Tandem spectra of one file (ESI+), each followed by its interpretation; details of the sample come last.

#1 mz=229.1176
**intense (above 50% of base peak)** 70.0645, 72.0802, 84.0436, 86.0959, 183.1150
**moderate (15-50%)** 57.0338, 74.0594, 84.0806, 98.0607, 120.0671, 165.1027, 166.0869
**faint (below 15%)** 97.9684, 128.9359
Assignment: Tentative composition C10H17N2O4+. Likely class: Carboxylic acids and derivatives. Confidence 0.60. RT = 131 s.
Chance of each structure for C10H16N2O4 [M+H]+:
  Pyroglutamylvaline, CC(C)C(NC(=O)C1CCC(=O)N1)C(=O)O (0.21)
  something else (0.79)
Annotated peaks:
  57.0338 C3H5O+
  70.0645 C4H8N+
  72.0802 C4H10N+
  74.0594 C3H8NO+
  84.0436 C4H6NO+
  84.0806 C5H10N+
  86.0959 C5H12N+
  98.0607 C5H8NO+
  165.1027 C9H13N2O+ loss of CH2O2 + H2O
  166.0869 C9H12NO2+ loss of CH5NO2

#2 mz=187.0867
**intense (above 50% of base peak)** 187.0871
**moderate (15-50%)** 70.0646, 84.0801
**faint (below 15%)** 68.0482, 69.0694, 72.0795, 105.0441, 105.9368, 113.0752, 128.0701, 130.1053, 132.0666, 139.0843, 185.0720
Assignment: Ion C11H11N2O+, likely [M+H]+ of C11H10N2O; structure open. RT = 132 s

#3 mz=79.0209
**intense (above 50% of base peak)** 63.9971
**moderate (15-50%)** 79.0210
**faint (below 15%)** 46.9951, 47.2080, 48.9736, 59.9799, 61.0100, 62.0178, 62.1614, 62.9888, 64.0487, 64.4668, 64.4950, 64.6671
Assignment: [M+H]+ of C2H6OS, probably Dimethyl sulfoxide, C[S+](C)[O-]. Confidence 0.78. RT = 132 s.
Chance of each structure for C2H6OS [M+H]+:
  Dimethyl sulfoxide, C[S+](C)[O-] (0.78)
  something else (0.22)
Annotated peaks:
  48.9736 HOS+ loss of C2H6
  61.0100 C2H5S+ loss of H2O
  79.0210 precursor

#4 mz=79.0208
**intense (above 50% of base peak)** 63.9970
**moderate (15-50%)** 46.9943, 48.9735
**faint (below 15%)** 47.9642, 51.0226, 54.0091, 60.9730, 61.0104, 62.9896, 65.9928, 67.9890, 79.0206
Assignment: Ion formula C2H7OS+; adduct and structure open. This scan alone may not settle the call. Confidence 0.98. RT = 133 s.
Annotated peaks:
  46.9943 CH3S+ loss of CH4O
  48.9735 HOS+ loss of C2H6
  61.0104 C2H5S+ loss of H2O
  62.9896 CH3OS+ loss of CH4
  79.0206 precursor

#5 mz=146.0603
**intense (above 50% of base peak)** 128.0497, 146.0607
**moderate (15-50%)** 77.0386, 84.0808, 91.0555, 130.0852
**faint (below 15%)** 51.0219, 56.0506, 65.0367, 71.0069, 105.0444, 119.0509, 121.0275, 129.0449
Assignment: Ion formula C9H8NO+; adduct and structure open. This scan alone may not settle the call. Confidence 0.98. RT = 135 s.
Annotated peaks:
  77.0386 C6H5+ loss of C3H3NO
  128.0497 C9H6N+ loss of H2O
  146.0607 precursor

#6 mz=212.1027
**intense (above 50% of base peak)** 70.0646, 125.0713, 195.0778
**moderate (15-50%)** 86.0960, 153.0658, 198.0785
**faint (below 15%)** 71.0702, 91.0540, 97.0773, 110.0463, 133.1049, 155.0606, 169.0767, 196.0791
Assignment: Ion C9H14N3O3+, likely [M+H]+ of C9H13N3O3; structure open. Likely class: Carboxylic acids and derivatives. This scan alone may not settle the call. Confidence 0.89. RT = 137 s.
Chance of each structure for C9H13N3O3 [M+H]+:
  NC(=O)CC1NC(=O)C2CCCN2C1=O (in silico) (0.12)
  something else (0.88)
Annotated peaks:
  70.0646 C4H8N+
  86.0960 C5H12N+
  91.0540 C7H7+
  125.0713 C6H9N2O+ loss of C3H5NO2
  153.0658 C7H9N2O2+ loss of C2H5NO

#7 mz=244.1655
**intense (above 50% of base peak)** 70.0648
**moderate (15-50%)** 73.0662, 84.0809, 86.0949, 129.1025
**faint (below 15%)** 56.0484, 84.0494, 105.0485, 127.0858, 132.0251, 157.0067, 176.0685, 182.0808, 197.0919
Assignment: Tentative composition C11H22N3O3+. Likely class: Carboxylic acids and derivatives. May be an in-source fragment. Confidence 0.81. RT = 140 s.
Annotated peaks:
  70.0648 C4H8N+
  84.0809 C5H10N+
  127.0858 C6H11N2O+
  129.1025 C6H13N2O+

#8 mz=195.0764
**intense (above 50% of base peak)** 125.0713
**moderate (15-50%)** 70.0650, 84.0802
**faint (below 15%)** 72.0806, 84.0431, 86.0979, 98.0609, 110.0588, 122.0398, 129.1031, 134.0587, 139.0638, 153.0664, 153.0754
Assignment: Ion C9H11N2O3+, likely [M+H]+ of C9H10N2O3; structure open. Confidence 0.83. RT = 141 s.
Annotated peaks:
  70.0650 C4H8N+
  98.0609 C5H8NO+ loss of C4H3NO2
  125.0713 C6H9N2O+ loss of C3H2O2
  153.0664 C7H9N2O2+ loss of C2H2O

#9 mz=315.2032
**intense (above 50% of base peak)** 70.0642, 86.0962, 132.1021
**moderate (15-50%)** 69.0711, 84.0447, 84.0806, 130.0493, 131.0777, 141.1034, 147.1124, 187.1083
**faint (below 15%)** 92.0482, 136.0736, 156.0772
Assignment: [M+H]+ of C14H26N4O4; a weak lead is alanylprolyllysine, CC(N)C(=O)N1CCCC1C(=O)NC(CCCCN)C(=O)O or something close to it. This scan alone may not settle the call. Confidence 0.53. RT = 141 s.
Chance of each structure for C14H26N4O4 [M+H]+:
  prolylalanyllysine, CC(NC(=O)C1CCCN1)C(=O)NC(CCCCN)C(=O)O (0.17)
  Pro-Lys-Ala, CC(NC(=O)C(CCCCN)NC(=O)C1CCCN1)C(=O)O (0.13)
  alanylprolyllysine, CC(N)C(=O)N1CCCC1C(=O)NC(CCCCN)C(=O)O (0.08)
  Lys-Pro-Ala, CC(NC(=O)C1CCCN1C(=O)C(N)CCCCN)C(=O)O (0.04)
  something else (0.58)
Annotated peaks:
  84.0447 C4H6NO+
  84.0806 C5H10N+
  86.0962 C5H12N+
  130.0493 C5H8NO3+
  132.1021 C6H14NO2+
  141.1034 C7H13N2O+
  147.1124 C6H15N2O2+
  156.0772 C6H10N3O2+
  187.1083 C8H15N2O3+

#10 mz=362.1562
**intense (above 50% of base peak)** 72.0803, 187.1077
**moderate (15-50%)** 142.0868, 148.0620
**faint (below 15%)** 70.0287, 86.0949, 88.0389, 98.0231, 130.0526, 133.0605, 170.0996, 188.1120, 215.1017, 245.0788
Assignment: [M+H]+ of C14H23N3O8; a weak lead is Asp-Val-Glu, CC(C)C(NC(=O)C(N)CC(=O)O)C(=O)NC(CCC(=O)O)C(=O)O or something close to it. Likely class: Polypeptides. Confidence 0.52. RT = 144 s.
Chance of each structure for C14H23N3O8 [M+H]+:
  Asp-Val-Glu, CC(C)C(NC(=O)C(N)CC(=O)O)C(=O)NC(CCC(=O)O)C(=O)O (0.42)
  Val-Asp-Glu, CC(C)C(N)C(=O)NC(CC(=O)O)C(=O)NC(CCC(=O)O)C(=O)O (0.07)
  something else (0.51)
Annotated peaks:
  70.0287 C3H4NO+
  72.0803 C4H10N+
  88.0389 C3H6NO2+
  98.0231 C4H4NO2+
  133.0605 C4H9N2O3+
  142.0868 C7H12NO2+
  187.1077 C8H15N2O3+

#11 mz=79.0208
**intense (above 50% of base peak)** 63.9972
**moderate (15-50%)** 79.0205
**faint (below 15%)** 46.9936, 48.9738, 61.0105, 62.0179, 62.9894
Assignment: [M+H]+ of C2H6OS, probably Dimethyl sulfoxide, C[S+](C)[O-]. Confidence 0.78. RT = 145 s.
Chance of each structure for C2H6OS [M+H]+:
  Dimethyl sulfoxide, C[S+](C)[O-] (0.78)
  something else (0.22)
Annotated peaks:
  48.9738 HOS+ loss of C2H6
  61.0105 C2H5S+ loss of H2O
  62.9894 CH3OS+ loss of CH4
  79.0205 precursor

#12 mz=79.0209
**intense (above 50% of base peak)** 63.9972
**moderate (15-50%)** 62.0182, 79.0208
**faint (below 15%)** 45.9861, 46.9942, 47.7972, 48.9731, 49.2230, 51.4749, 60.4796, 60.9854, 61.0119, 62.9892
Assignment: [M+H]+ of C2H6OS, probably Dimethyl sulfoxide, C[S+](C)[O-]. Confidence 0.78. RT = 146 s.
Chance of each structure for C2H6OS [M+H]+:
  Dimethyl sulfoxide, C[S+](C)[O-] (0.78)
  something else (0.22)
Annotated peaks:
  46.9942 CH3S+ loss of CH4O
  62.9892 CH3OS+ loss of CH4
  79.0208 precursor

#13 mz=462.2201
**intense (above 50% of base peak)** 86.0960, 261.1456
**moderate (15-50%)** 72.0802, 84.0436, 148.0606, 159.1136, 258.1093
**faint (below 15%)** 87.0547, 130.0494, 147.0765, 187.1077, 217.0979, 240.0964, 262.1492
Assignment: Ion C18H32N5O9+, likely [M+H]+ of C18H31N5O9; structure open. This scan alone may not settle the call. Confidence 0.92. RT = 146 s.
Chance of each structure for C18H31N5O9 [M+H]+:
  CC(C)C(NC(=O)C(N)CO)C(=O)NC(CCC(=O)O)C(=O)NC(CCC(N)=O)C(=O)O (in silico) (0.11)
  something else (0.89)
Annotated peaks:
  72.0802 C4H10N+
  86.0960 C5H12N+
  87.0547 C3H7N2O+
  130.0494 C5H8NO3+
  147.0765 C5H11N2O3+
  148.0606 C5H10NO4+
  159.1136 C7H15N2O2+
  187.1077 C8H15N2O3+
  217.0979 C12H13N2O2+
  258.1093 C10H16N3O5+
  261.1456 C11H21N2O5+

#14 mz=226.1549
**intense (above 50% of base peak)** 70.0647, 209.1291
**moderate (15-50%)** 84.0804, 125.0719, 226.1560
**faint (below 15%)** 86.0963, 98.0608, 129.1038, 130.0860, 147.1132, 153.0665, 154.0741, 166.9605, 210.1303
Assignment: Ion C11H20N3O2+, likely [M+H]+ of C11H19N3O2; structure open. Likely class: Carboxylic acids and derivatives. Confidence 0.80. RT = 146 s.
Chance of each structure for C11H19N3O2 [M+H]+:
  NCCCCC1NC(=O)C2CCCN2C1=O (0.30)
  something else (0.70)
Annotated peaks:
  70.0647 C4H8N+
  84.0804 C5H10N+
  86.0963 C5H12N+
  98.0608 C5H8NO+
  125.0719 C6H9N2O+
  130.0860 C6H12NO2+ loss of C5H8N2
  147.1132 C6H15N2O2+ loss of C5H5N
  153.0665 C7H9N2O2+ loss of C4H11N
  154.0741 C7H10N2O2+•
  209.1291 C11H17N2O2+ loss of NH3
  226.1560 precursor

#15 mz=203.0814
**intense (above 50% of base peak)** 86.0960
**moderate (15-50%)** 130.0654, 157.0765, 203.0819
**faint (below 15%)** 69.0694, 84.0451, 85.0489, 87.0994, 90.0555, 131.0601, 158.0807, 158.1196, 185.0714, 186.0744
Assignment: Ion C11H11N2O2+, likely [M+H]+ of C11H10N2O2; structure open. Some main peaks are unassigned, so the spectrum may be mixed. RT = 148 s

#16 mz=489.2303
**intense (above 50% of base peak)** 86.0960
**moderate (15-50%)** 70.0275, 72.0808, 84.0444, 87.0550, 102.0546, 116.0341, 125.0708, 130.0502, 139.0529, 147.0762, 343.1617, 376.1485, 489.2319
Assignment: Tentative composition C19H33N6O9+. Confidence 0.58. RT = 149 s.
Annotated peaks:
  72.0808 C4H10N+
  84.0444 C4H6NO+
  86.0960 C5H12N+
  87.0550 C3H7N2O+
  102.0546 C4H8NO2+
  116.0341 C4H6NO3+
  125.0708 C6H9N2O+
  130.0502 C5H8NO3+
  147.0762 C5H11N2O3+
  343.1617 C14H23N4O6+
  489.2319 precursor

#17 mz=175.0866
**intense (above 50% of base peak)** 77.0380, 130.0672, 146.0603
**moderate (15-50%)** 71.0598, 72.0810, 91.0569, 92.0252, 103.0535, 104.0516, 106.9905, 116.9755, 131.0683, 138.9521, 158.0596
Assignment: Ion formula C10H11N2O+; adduct and structure open. This scan alone may not settle the call. RT = 151 s

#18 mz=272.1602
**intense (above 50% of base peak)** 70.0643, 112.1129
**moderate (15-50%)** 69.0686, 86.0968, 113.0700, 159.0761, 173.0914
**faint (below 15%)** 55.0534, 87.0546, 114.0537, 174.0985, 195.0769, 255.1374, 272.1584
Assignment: Tentative composition C12H22N3O4+. Likely class: Carboxylic acids and derivatives. Confidence 0.89. RT = 152 s.
Annotated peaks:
  55.0534 C4H7+
  70.0643 C4H8N+
  86.0968 C5H12N+
  87.0546 C3H7N2O+
  112.1129 C7H14N+
  159.0761 C6H11N2O3+
  173.0914 C7H13N2O3+ loss of C5H9NO
  195.0769 C9H11N2O3+ loss of C3H11NO
  272.1584 precursor

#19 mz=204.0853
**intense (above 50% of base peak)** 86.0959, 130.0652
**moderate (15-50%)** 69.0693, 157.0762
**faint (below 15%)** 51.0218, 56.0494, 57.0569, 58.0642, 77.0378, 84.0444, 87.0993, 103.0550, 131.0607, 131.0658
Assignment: Tentative composition C11H11N2O2+. What was isolated is the M+1 isotope of that ion. RT = 154 s

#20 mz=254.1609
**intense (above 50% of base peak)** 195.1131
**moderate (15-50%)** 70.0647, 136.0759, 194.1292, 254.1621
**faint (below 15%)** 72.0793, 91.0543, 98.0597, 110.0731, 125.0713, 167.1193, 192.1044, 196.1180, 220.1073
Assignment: [M+H]+ of C11H19N5O2; a weak lead is Verpacamide A, NC(N)=NCCCC1NC(=O)C2CCCN2C1=O or something close to it. Likely class: Carboxylic acids and derivatives. Confidence 0.54. RT = 154 s.
Chance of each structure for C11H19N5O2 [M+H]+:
  Verpacamide A, NC(N)=NCCCC1NC(=O)C2CCCN2C1=O (0.54)
  something else (0.46)
Annotated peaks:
  70.0647 C4H8N+
  91.0543 C7H7+
  98.0597 C5H8NO+
  125.0713 C6H9N2O+
  136.0759 C8H10NO+
  194.1292 C10H16N3O+ loss of CH4N2O
  195.1131 C10H15N2O2+ loss of CH5N3
  254.1621 precursor

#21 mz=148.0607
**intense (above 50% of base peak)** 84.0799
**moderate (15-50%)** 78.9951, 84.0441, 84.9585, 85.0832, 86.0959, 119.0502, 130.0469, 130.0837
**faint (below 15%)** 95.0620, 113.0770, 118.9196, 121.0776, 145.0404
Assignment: Ion formula C5H10NO4+; adduct and structure open. This scan alone may not settle the call. Some main peaks are unassigned, so the spectrum may be mixed. RT = 155 s

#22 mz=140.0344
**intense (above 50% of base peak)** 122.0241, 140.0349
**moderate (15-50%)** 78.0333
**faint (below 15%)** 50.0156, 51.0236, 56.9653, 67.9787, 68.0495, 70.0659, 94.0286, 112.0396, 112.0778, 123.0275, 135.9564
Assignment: [M+H]+ of C6H5NO3, probably 6-hydroxynicotinate, O=C(O)c1ccc(=O)[nH]c1. Likely class: Pyridines and derivatives. Confidence 0.71. RT = 158 s.
Chance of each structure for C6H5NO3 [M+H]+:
  6-hydroxynicotinate, O=C(O)c1ccc(=O)[nH]c1 (0.71)
  something else (0.29)
Annotated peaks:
  51.0236 C4H3+ loss of C2H3NO3
  68.0495 C4H6N+ loss of C2O3
  78.0333 C5H4N+ loss of CH2O3
  94.0286 C5H4NO+ loss of CH2O2
  122.0241 C6H4NO2+ loss of H2O
  140.0349 precursor

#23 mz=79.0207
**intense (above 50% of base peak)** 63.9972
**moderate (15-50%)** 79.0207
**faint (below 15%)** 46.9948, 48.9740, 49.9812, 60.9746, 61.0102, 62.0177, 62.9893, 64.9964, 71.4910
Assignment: [M+H]+ of C2H6OS, probably Dimethyl sulfoxide, C[S+](C)[O-]. Confidence 0.78. RT = 158 s.
Chance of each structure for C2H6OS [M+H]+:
  Dimethyl sulfoxide, C[S+](C)[O-] (0.78)
  something else (0.22)
Annotated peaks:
  46.9948 CH3S+ loss of CH4O
  48.9740 HOS+ loss of C2H6
  61.0102 C2H5S+ loss of H2O
  79.0207 precursor

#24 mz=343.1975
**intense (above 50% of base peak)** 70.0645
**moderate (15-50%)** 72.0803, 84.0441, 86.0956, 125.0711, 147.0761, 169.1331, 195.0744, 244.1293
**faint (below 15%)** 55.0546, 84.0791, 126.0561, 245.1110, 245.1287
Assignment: [M+H]+ of C15H26N4O5; a weak lead is Val-Pro-Gln, CC(C)C(N)C(=O)N1CCCC1C(=O)NC(CCC(N)=O)C(=O)O or something close to it. Likely class: Carboxylic acids and derivatives. Confidence 0.55. RT = 158 s.
Chance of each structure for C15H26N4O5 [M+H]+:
  Val-Pro-Gln, CC(C)C(N)C(=O)N1CCCC1C(=O)NC(CCC(N)=O)C(=O)O (0.55)
  something else (0.45)
Annotated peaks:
  55.0546 C4H7+
  70.0645 C4H8N+
  72.0803 C4H10N+
  84.0441 C4H6NO+
  86.0956 C5H12N+
  125.0711 C6H9N2O+
  126.0561 C6H8NO2+
  147.0761 C5H11N2O3+
  169.1331 C9H17N2O+
  244.1293 C10H18N3O4+ loss of C5H9NO
  245.1287 C14H17N2O2+ loss of CH10N2O3

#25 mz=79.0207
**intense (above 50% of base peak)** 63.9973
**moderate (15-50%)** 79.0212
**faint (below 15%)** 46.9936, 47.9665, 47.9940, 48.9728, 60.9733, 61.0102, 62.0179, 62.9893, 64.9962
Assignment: [M+H]+ of C2H6OS, probably Dimethyl sulfoxide, C[S+](C)[O-]. Confidence 0.78. RT = 159 s.
Chance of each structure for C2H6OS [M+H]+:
  Dimethyl sulfoxide, C[S+](C)[O-] (0.78)
  something else (0.22)
Annotated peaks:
  61.0102 C2H5S+ loss of H2O
  62.9893 CH3OS+ loss of CH4
  79.0212 precursor

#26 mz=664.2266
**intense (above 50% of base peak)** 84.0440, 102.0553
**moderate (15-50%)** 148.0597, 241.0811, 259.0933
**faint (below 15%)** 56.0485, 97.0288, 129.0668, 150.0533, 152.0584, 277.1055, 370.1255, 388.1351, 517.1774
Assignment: Ion C25H38N5O16+, likely [M+H]+ of C25H37N5O16; structure open. Confidence 0.89. RT = 160 s.
Chance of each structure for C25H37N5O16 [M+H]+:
  NC(CCC(=O)O)C(=O)NC(CCC(=O)O)C(=O)NC(CCC(=O)O)C(=O)NC(CCC(=O)O)C(=O)NC(CCC(=O)O)C(=O)O (in silico) (0.12)
  something else (0.88)
Annotated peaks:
  84.0440 C4H6NO+
  97.0288 C5H5O2+
  102.0553 C4H8NO2+
  129.0668 C5H9N2O2+
  148.0597 C5H10NO4+
  241.0811 C8H11N5O4+•
  259.0933 C10H15N2O6+
  277.1055 C13H15N3O4+•
  370.1255 C15H20N3O8+
  388.1351 C15H22N3O9+

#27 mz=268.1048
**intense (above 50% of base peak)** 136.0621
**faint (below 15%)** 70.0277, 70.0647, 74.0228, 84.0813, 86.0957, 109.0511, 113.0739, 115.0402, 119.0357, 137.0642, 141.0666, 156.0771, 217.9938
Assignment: [M+H]+ of C10H13N5O4; a weak lead is Adenosine, Nc1ncnc2c1ncn2C1OC(CO)C(O)C1O or something close to it. Confidence 0.54. RT = 161 s.
Chance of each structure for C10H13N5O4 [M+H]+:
  OCC1OC(N=C2N=CNC3=NC=NC23)C(O)C1O (0.19)
  Adenosine, Nc1ncnc2c1ncn2C1OC(CO)C(O)C1O (0.18)
  2-(hydroxymethyl)-5-(6-imino-7H-purin-3-yl)oxolane-3,4-diol, N=c1ncn(C2OC(CO)C(O)C2O)c2nc[nH]c12 (0.04)
  something else (0.59)
Annotated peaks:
  70.0647 C4H8N+
  84.0813 C5H10N+
  109.0511 C4H5N4+
  119.0357 C5H3N4+
  136.0621 C5H6N5+

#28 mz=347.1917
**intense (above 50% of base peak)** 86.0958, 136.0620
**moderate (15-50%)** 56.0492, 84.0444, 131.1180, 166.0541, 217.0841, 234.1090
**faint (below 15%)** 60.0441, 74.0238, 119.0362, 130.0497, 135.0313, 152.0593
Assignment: [M+H]+ of C14H26N4O6; a weak lead is Leu-Gln-Ser, CC(C)CC(N)C(=O)NC(CCC(N)=O)C(=O)NC(CO)C(=O)O or something close to it. Confidence 0.50. RT = 162 s.
Chance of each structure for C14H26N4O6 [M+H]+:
  Leu-Gln-Ser, CC(C)CC(N)C(=O)NC(CCC(N)=O)C(=O)NC(CO)C(=O)O (0.36)
  Ile-Gln-Ser, CCC(C)C(N)C(=O)NC(CCC(N)=O)C(=O)NC(CO)C(=O)O (0.09)
  something else (0.55)
Annotated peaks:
  56.0492 C3H6N+
  60.0441 C2H6NO+
  74.0238 C2H4NO2+
  84.0444 C4H6NO+
  86.0958 C5H12N+
  119.0362 C5H3N4+
  130.0497 C5H8NO3+
  131.1180 C6H15N2O+
  217.0841 C11H11N3O2+•
  234.1090 C8H16N3O5+

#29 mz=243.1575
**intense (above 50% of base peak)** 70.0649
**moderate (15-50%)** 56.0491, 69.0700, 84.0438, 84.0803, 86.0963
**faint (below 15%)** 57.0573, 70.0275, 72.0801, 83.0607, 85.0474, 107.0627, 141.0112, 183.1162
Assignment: Fragments with one fitting formula: 86.0963 C5H12N+, 84.0803 C5H10N+, 83.0607 C4H7N2+, 70.0649 C4H8N+, 69.0700 C5H9+, 56.0491 C3H6N+. Formula: undetermined. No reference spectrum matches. RT = 166 s

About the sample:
Organism or sample type: Pseudomonas aeruginosa
Acquired on: timsTOF Pro
Study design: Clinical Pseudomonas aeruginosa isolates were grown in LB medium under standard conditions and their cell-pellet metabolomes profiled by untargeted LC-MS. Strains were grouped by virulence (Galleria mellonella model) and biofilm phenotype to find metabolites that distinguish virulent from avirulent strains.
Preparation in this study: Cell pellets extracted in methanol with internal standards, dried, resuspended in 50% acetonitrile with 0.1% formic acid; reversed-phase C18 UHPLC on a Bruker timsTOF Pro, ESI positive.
Sample metadata: medium: LB medium; time: grown to OD600 about 2; strain: isolate Psae1837; method: reversed-phase C18 LC-MS, ESI positive, timsTOF Pro; material: bacterial cell pellet; extract: methanol
Data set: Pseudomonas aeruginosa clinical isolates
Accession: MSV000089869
